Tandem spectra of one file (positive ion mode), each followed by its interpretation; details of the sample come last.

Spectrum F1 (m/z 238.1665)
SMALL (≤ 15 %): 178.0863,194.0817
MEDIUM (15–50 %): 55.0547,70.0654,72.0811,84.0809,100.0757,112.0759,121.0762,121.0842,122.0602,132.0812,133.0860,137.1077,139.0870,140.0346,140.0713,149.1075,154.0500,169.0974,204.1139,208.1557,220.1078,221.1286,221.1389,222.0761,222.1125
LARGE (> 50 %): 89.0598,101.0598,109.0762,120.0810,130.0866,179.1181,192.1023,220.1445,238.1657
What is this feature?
Tentative composition C11H20N5O+. Elutes at 38 s.

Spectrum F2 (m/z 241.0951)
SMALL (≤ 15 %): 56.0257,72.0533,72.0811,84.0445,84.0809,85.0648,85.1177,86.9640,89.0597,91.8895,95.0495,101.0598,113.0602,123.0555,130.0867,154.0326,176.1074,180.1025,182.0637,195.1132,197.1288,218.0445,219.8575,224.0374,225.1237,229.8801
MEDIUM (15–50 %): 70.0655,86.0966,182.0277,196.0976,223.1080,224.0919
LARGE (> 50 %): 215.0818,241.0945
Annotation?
Tentative composition C9H18KN2O3+. Another ion of the same compound would help confirm this. Elutes at 123 s.

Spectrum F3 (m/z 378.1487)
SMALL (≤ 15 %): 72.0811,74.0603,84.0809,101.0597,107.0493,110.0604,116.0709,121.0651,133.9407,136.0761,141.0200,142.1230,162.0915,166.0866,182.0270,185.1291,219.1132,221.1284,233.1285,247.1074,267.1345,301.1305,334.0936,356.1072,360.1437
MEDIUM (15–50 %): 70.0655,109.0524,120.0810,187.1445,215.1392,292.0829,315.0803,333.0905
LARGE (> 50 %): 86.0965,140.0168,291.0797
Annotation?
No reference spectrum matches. Ranked ion formulas (unconfirmed): C18H24N3O4S+ (score 0.75, explains 95%). If right, neutral C18H23N3O4S, [M+H]+. Under C18H24N3O4S+: assigned ions: 333.0905 C16H17N2O4S+, 315.0803 C16H15N2O3S+, 291.0797 C14H15N2O3S+, 267.1345 C13H19N2O4+, 247.1074 C13H15N2O3+, 233.1285 C13H17N2O2+, 221.1284 C12H17N2O2+, 219.1132 C12H15N2O2+, 215.1392 C10H19N2O3+, 187.1445 C9H19N2O2+, 185.1291 C9H17N2O2+, 182.0270 C8H8NO2S+, 166.0866 C9H12NO2+, 162.0915 C10H12NO+, 142.1230 C8H16NO+, 140.0168 C6H6NOS+, 136.0761 C8H10NO+, 121.0651 C8H9O+, 120.0810 C8H10N+, 116.0709 C5H10NO2+, 110.0604 C6H8NO+, 107.0493 C7H7O+, 101.0597 C5H9O2+, 86.0965 C5H12N+, 84.0809 C5H10N+, 74.0603 C3H8NO+, 72.0811 C4H10N+, 70.0655 C4H8N+. Neutral losses: C2H7N to 333.0905. Elutes at 161 s.

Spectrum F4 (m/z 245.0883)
SMALL (≤ 15 %): 56.0499 [C3H6N+],70.0654 [C4H8N+],72.0811 [C4H10N+],83.0494,84.0810 [C5H10N+],87.0554 [C3H7N2O+],100.0757 [C5H10NO+],101.0599,108.0445,115.0505 [C4H7N2O2+],116.0707,118.0863,120.0810,123.0443,126.0552,129.1024,138.0301,143.1183,152.0708,154.0865,156.0594,171.0402 [C6H7N2O4+],171.0596,180.0658,181.0977,182.0817,189.1238,200.0494,200.0925,226.1076,228.1231
MEDIUM (15–50 %): 86.0965 [C5H12N+],100.0393 [C4H6NO2+],132.1022,188.0670 [C6H10N3O4+]
LARGE (> 50 %): 170.0562 [C6H8N3O3+]
Best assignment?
C8H13N4O5+; most likely C8H12N4O5 as [M+H]+. No structure assigned. Class: Carboxylic acids and derivatives. Estimated probability 0.89. Elutes at 41 s.

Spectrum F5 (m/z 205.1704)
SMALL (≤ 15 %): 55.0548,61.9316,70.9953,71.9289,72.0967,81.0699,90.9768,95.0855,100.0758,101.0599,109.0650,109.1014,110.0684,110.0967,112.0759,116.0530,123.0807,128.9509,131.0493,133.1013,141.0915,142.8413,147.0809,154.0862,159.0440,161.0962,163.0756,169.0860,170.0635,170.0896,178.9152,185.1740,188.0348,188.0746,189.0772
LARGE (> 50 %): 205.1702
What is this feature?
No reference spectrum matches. No confident formula. Small ions: 133.1013 C10H13+, 110.0967 C7H12N+, 109.1014 C8H13+, 95.0855 C7H11+, 81.0699 C6H9+, 55.0548 C4H7+. Elutes at 145 s.

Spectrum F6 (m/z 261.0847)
SMALL (≤ 15 %): 55.0547 [C4H7+],67.0546,70.0654 [C4H8N+],72.0810 [C4H10N+],74.0603 [C3H8NO+],75.0069,84.0809 [C5H10N+],85.0108,86.0966 [C5H12N+],98.0599,100.0758,101.0598 [C5H9O2+],102.0372,104.8569,109.0650 [C7H9O+],114.0550,123.0806 [C8H11O+],132.1021,136.0759 [C8H10NO+],169.0860 [C9H13O3+],170.0600,172.0795,188.0713 [C11H10NO2+],215.1206,234.1239,244.1913,245.1287
LARGE (> 50 %): 116.0708 [C5H10NO2+],120.0810 [C8H10N+],261.0847 [precursor]
What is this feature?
C11H14N2NaO4+; most likely C11H14N2O4 as [M+Na]+. No structure assigned. Another ion of the same compound would help confirm this. Estimated probability 0.77. Elutes at 140 s.

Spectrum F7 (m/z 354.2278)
SMALL (≤ 15 %): 55.0547 [C4H7+],59.0496 [C3H7O+],61.0481,72.9698,81.0702 [C6H9+],93.0700 [C7H9+],95.0855 [C7H11+],100.0304,105.0701 [C8H9+],107.0857 [C8H11+],109.1013 [C8H13+],119.0860 [C9H11+],126.0917,133.1019 [C10H13+],135.0807 [C9H11O+],137.0962 [C9H13O+],139.1126 [C9H15O+],152.9258,168.9917,173.1335 [C13H17+],182.1184 [C10H16NO2+],187.1123 [C13H15O+],191.1433 [C13H19O+],199.0908,229.2476,255.1753 [C18H23O+],256.7260,271.1700 [C18H23O2+],283.1693 [C19H23O2+],308.8994,319.1906 [C19H27O4+],354.2321 [precursor]
MEDIUM (15–50 %): 91.8890,203.0710,302.1834
LARGE (> 50 %): 301.1797 [C19H25O3+]
What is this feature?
Tentative composition C19H32NO5+. Estimated probability 0.83. Elutes at 224 s.

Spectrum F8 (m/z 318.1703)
SMALL (≤ 15 %): 58.0656,75.9394,81.0700 [C6H9+],90.8816,93.0700 [C7H9+],97.0648 [C6H9O+],99.0440 [C5H7O2+],101.0599 [C5H9O2+],107.0493 [C7H7O+],107.0856 [C8H11+],109.0648 [C7H9O+],109.0751,120.0295,121.1016 [C9H13+],125.0965 [C8H13O+],133.1016 [C10H13+],137.0960 [C9H13O+],145.1017 [C11H13+],149.0602 [C9H9O2+],192.1030 [C11H14NO2+],201.0547 [C12H9O3+],217.0685,231.1744 [C16H23O+],265.1804
MEDIUM (15–50 %): 91.0543 [C7H7+],95.0857 [C7H11+],122.0967,123.0806 [C8H11O+],189.0914 [C12H13O2+],194.1181 [C11H16NO2+],265.1225 [C18H17O2+],275.1753,284.1360
LARGE (> 50 %): 150.0915 [C9H12NO+],249.1850,283.1326 [C18H19O3+]
What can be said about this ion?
Tentative composition C18H24NO4+. Estimated probability 0.86. Elutes at 233 s.

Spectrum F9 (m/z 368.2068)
SMALL (≤ 15 %): 55.0548 [C4H7+],67.0545 [C5H7+],83.0858 [C6H11+],91.0543 [C7H7+],91.8908,93.0700 [C7H9+],97.1013 [C7H13+],101.0599 [C5H9O2+],107.0855 [C8H11+],109.1014 [C8H13+],119.0856 [C9H11+],135.0807 [C9H11O+],145.1015 [C11H13+],149.0602 [C9H9O2+],159.1173 [C12H15+],173.1327 [C13H17+],177.0549 [C10H9O3+],191.0711 [C11H11O3+],203.0716,205.0860 [C12H13O3+],228.9948,260.7560,269.1544 [C18H21O2+],277.2168 [C18H29O2+],287.1638 [C18H23O3+],298.1525,334.1728,344.3622
MEDIUM (15–50 %): 91.8879,95.0855 [C7H11+],189.0549 [C11H9O3+],297.1485 [C19H21O3+],316.1628,333.1698 [C19H25O5+]
LARGE (> 50 %): 217.0861,315.1593 [C19H23O4+]
What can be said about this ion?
C19H30NO6+; most likely C19H26O6 as [M+NH4]+. No structure assigned. Estimated probability 0.85. Elutes at 232 s.

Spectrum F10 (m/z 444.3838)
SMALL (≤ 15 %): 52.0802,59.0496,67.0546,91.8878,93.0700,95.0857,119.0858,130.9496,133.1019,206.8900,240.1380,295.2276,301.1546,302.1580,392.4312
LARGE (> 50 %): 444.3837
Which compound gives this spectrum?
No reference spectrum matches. No confident formula. Small ions: 119.0858 C9H11+, 95.0857 C7H11+, 93.0700 C7H9+, 67.0546 C5H7+, 59.0496 C3H7O+. Elutes at 225 s.

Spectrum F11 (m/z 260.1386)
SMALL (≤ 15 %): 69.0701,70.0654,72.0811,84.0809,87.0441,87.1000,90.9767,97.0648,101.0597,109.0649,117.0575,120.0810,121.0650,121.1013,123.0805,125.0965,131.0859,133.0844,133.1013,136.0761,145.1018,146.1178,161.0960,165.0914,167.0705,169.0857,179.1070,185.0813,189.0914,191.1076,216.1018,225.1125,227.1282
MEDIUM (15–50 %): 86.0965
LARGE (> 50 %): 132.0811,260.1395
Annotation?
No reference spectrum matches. No confident formula. Small ions: 165.0914 C10H13O2+, 161.0960 C11H13O+, 136.0761 C8H10NO+, 133.1013 C10H13+, 132.0811 C9H10N+, 125.0965 C8H13O+, 123.0805 C8H11O+, 121.1013 C9H13+, 121.0650 C8H9O+, 120.0810 C8H10N+, 109.0649 C7H9O+, 101.0597 C5H9O2+, 97.0648 C6H9O+, 87.0441 C4H7O2+, 86.0965 C5H12N+, 84.0809 C5H10N+, 72.0811 C4H10N+, 70.0654 C4H8N+, 69.0701 C5H9+. Possible markers: 86.0965 (leucine or isoleucine immonium). Elutes at 168 s.

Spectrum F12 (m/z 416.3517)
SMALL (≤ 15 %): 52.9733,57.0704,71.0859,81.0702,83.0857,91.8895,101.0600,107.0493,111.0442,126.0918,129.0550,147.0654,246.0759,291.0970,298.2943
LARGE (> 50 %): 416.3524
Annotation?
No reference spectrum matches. No confident formula. Small ions: 147.0654 C6H11O4+, 129.0550 C6H9O3+, 126.0918 C7H12NO+, 111.0442 C6H7O2+, 107.0493 C7H7O+, 101.0600 C5H9O2+, 83.0857 C6H11+, 81.0702 C6H9+, 71.0859 C5H11+, 57.0704 C4H9+. Elutes at 205 s.

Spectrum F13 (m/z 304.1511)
SMALL (≤ 15 %): 70.0655 [C4H8N+],84.0445 [C4H6NO+],97.0285 [C5H5O2+],98.0601 [C5H8NO+],100.0758 [C5H10NO+],101.0598 [C5H9O2+],111.1170 [C8H15+],116.0707 [C5H10NO2+],118.0865 [C5H12NO2+],129.1024 [C6H13N2O+],130.0502 [C5H8NO3+],130.0864 [C6H12NO2+],141.0662 [C6H9N2O2+],143.0817 [C6H11N2O2+],144.0659 [C6H10NO3+],167.0820 [C8H11N2O2+],170.0564 [C6H8N3O3+],171.1129 [C8H15N2O2+],174.0389,184.0721 [C7H10N3O3+],187.0718 [C7H11N2O4+],187.1083 [C8H15N2O3+],233.1138 [C9H17N2O5+],241.1182 [C11H17N2O4+],243.0885,259.1441,269.1140 [C12H17N2O5+]
MEDIUM (15–50 %): 72.0811 [C4H10N+],84.0809 [C5H10N+],86.0966 [C5H12N+],110.0715 [C5H8N3+],143.1183 [C7H15N2O+],159.0766 [C6H11N2O3+],173.1290 [C8H17N2O2+],258.1087 [C10H16N3O5+]
LARGE (> 50 %): 304.1506 [precursor]
What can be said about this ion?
C12H22N3O6+; most likely C12H21N3O6 as [M+H]+. No structure assigned. This scan alone may not settle the call. Estimated probability 0.86. Elutes at 25 s.

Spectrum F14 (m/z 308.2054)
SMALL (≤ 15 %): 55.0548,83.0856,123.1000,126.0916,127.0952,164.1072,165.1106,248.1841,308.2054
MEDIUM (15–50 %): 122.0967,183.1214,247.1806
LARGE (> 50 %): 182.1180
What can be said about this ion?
Tentative composition C17H27N2O3+. The selected precursor is its M+1 isotope peak. Estimated probability 0.57. Elutes at 219 s.

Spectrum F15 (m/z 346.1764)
SMALL (≤ 15 %): 72.0810 [C4H10N+],86.0965 [C5H12N+],132.1021,169.0972,187.1081 [C8H15N2O3+],200.0712 [C12H10NO2+],201.1238 [C9H17N2O3+],215.1028 [C9H15N2O4+],217.0973 [C12H13N2O2+],229.1180,241.0972 [C14H13N2O2+],242.0813,260.1112,283.1079 [C16H15N2O3+],303.1245,346.1752 [precursor]
MEDIUM (15–50 %): 259.1078 [C14H15N2O3+],302.1218
LARGE (> 50 %): 301.1183 [C16H17N2O4+]
Annotation?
Tentative composition C18H24N3O4+. Estimated probability 0.79. Elutes at 135 s.

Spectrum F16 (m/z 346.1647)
SMALL (≤ 15 %): 55.0548 [C4H7+],75.0442 [C3H7O2+],79.0544 [C6H7+],81.0700 [C6H9+],83.0493 [C5H7O+],91.8885,93.0700 [C7H9+],95.0855 [C7H11+],97.0647 [C6H9O+],103.0614,105.0700 [C8H9+],107.0857 [C8H11+],109.1014 [C8H13+],119.0859 [C9H11+],123.0808 [C8H11O+],123.1170 [C9H15+],133.1017 [C10H13+],135.1171 [C10H15+],137.0964 [C9H13O+],144.0811 [C10H10N+],169.1017 [C13H13+],173.1326 [C13H17+],227.1264,234.1487 [C14H20NO2+],275.1640 [C17H23O3+],275.2007,293.2117,300.1613,302.1389 [C17H20NO4+],303.1420,303.8019
MEDIUM (15–50 %): 245.1368,270.1124 [C16H16NO3+],284.1284 [C17H18NO3+]
LARGE (> 50 %): 226.1227 [C15H16NO+],244.1334 [C15H18NO2+]
Identity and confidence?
Tentative composition C19H24NO5+. Estimated probability 0.51. Elutes at 228 s.
